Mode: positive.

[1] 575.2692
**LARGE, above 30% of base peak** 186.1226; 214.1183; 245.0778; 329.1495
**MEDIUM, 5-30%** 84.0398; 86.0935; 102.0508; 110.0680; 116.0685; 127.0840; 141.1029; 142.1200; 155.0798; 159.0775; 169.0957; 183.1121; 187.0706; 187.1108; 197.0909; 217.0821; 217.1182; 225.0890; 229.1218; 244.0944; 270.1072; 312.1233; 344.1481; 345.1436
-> Ion C23H39N6O11+, likely [M+H]+ of C23H38N6O11; structure open. Class: Polypeptides. This scan alone may not settle the call. Confidence 0.92. Observed at 2.9 min.
Ranked candidates for C23H38N6O11 [M+H]+: CC(C)C(NC(=O)C(CCC(=O)O)NC(=O)C(CC(=O)O)NC(=O)C(NC(=O)C(N)CC(N)=O)C(C)C)C(=O)O (in silico), p=0.19 | none of these, p=0.81
Assigned peaks: 141.1029: C7H13N2O+ | 155.0798: C5H9N5O+• | 169.0957: C6H11N5O+• | 183.1121: C9H15N2O2+ | 186.1226: C8H16N3O2+ | 187.0706: C7H11N2O4+ | 187.1108: C13H15O+ | 197.0909: C9H13N2O3+ | 214.1183: C9H16N3O3+ | 225.0890: C11H9N6+ | 229.1218: C15H17O2+ | 270.1072: C11H16N3O5+ | 344.1481: C16H24O8+•

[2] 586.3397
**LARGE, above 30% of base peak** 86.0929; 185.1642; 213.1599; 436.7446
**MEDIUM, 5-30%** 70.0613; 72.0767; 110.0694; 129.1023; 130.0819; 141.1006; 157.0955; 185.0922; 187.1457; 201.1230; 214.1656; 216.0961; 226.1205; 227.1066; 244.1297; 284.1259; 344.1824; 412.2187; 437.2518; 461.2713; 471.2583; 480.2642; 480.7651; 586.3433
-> No confident match or formula. Observed at 2.9 min.

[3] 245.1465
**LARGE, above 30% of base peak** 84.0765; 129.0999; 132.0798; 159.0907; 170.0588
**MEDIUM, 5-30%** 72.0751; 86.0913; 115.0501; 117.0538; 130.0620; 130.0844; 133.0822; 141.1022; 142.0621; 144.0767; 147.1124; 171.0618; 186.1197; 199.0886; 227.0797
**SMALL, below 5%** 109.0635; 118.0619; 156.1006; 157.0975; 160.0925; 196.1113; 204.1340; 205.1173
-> Small ions: 147.1124 C6H15N2O2+. Observed at 3.1 min.

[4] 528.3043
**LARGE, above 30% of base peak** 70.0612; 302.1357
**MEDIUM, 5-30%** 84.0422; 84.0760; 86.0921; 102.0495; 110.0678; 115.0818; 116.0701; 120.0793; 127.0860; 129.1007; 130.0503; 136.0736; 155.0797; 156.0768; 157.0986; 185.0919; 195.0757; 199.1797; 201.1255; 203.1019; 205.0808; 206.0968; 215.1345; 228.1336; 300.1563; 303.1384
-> Tentative composition C24H42N5O8+. Confidence 0.59. Observed at 3.4 min.
Ranked candidates for C24H41N5O8 [M+H]+: CCC(C)C(N)C(=O)NC(C(=O)N1CCCC1C(=O)NCC(=O)NC(CCC(=O)O)C(=O)O)C(C)CC (in silico), p=0.12 | none of these, p=0.88
Assigned peaks: 116.0701: C5H10NO2+ | 127.0860: C6H11N2O+ | 130.0503: C5H8NO3+ | 155.0797: C5H9N5O+• | 156.0768: C6H10N3O2+ | 185.0919: C8H13N2O3+ | 195.0757: C9H11N2O3+ | 199.1797: C11H23N2O+ | 201.1255: C12H15N3+• | 203.1019: C8H15N2O4+ | 205.0808: C7H13N2O5+ | 206.0968: C15H12N+ | 228.1336: C10H18N3O3+

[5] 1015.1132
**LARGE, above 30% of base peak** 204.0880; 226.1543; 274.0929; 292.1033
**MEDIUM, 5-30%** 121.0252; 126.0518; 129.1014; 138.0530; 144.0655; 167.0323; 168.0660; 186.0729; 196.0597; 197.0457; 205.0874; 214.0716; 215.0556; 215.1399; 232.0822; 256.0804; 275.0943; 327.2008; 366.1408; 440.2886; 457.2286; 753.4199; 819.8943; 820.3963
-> Small ions: 168.0660 C8H10NO3+, 144.0655 C6H10NO3+. Observed at 3.8 min.

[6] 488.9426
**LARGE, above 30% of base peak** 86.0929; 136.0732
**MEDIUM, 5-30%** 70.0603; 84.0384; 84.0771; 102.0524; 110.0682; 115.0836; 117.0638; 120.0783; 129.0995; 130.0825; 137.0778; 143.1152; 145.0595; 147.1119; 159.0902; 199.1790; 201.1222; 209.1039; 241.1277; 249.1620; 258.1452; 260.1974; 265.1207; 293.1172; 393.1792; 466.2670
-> Small ions: 147.1119 C6H15N2O2+. Observed at 3.9 min.

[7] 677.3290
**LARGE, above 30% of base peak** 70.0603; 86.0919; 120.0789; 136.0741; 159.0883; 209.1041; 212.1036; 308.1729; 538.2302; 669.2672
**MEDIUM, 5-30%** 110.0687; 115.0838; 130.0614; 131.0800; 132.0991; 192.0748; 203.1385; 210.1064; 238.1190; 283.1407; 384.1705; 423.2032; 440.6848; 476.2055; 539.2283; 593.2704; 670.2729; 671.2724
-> Unassigned. Observed at 4.3 min.

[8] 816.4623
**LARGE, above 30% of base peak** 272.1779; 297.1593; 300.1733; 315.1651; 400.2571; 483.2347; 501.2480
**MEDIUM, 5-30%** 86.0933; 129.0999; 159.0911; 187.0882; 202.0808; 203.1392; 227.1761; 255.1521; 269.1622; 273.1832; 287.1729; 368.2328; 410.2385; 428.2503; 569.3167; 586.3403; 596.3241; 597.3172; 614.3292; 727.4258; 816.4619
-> Small ions: 159.0911 C10H11N2+. Observed at 4.7 min.

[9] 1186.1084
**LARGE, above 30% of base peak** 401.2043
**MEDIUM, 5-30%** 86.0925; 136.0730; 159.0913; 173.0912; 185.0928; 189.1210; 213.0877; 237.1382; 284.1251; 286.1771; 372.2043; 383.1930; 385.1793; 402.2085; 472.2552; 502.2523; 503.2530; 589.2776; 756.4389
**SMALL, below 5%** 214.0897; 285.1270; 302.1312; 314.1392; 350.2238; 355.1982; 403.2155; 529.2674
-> Small ions: 173.0912 C7H13N2O3+, 159.0913 C10H11N2+. Observed at 6.0 min.

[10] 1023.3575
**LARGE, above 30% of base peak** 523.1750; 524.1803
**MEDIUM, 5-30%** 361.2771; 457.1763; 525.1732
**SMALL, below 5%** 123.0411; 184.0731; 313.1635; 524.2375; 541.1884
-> Tentative composition C50H62F6NaO10S2+. This ion alone may not settle the call. Some main peaks are unassigned, so the spectrum may be mixed. Observed at 7.4 min.

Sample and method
Source: Homo sapiens
Acquired on: maXis
Run details: method: Bruker maXis Impact II, C18 reversed-phase LC-MS/MS; material: sputum; extract: ethyl acetate and methanol; clinical group: cystic fibrosis
Title: Longitudinal CF Sputum Samples
Repository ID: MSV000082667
